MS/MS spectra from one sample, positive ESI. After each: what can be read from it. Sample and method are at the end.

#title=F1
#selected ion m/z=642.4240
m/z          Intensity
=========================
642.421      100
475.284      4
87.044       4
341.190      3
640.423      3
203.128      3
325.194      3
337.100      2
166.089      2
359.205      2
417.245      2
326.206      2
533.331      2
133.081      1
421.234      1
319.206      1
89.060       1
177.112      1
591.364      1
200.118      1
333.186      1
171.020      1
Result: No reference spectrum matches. No formula scored well. Low-mass fragments fit 89.060 C4H9O2+, 87.044 C4H7O2+. Often a marker: 89.060 (polyethylene glycol unit); isomers are possible. Retention 540 s.

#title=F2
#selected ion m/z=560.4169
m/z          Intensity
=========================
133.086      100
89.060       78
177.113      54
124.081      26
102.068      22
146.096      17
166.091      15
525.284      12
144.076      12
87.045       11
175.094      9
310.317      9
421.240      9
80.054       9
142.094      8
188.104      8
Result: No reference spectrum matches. No formula scored well. Low-mass fragments fit 89.060 C4H9O2+, 87.045 C4H7O2+. Often a marker: 89.060 (polyethylene glycol unit); isomers are possible. Retention 617 s.

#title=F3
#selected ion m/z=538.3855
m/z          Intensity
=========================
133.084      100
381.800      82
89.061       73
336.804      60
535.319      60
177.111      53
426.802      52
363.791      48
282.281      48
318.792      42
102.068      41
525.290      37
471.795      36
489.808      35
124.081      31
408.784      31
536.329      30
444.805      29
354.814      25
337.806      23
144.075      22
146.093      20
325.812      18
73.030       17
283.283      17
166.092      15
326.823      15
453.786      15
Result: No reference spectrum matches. No formula scored well. Low-mass fragments fit 89.061 C4H9O2+, 73.030 C3H5O2+. Often a marker: 89.061 (polyethylene glycol unit); isomers are possible. Retention 620 s.

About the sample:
Organism or sample type: Homo sapiens
Mass spectrometer: maXis
Preparation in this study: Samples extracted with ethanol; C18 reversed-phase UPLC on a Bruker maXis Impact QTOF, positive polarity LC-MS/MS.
Clinical group: healthy late preterm infant
Method: C18 RP-UPLC maXis Impact positive mode
Material: skin swab
